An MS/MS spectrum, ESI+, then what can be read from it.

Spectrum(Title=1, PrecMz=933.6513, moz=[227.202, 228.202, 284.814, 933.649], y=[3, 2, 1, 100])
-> Best ion formula, uncertain: C48H94NaO15+. This ion alone may not settle the call. Retention 9.7 min.

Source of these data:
Source given for the study: Marine Sediment
Mass spectrometer: impact
Sample metadata: method: C18 RP-UHPLC, positive mode, Bruker maXis Impact; extract: 50% methanol; material: marine reef sediment
Title: SEED Sediment Samples Dec 2018
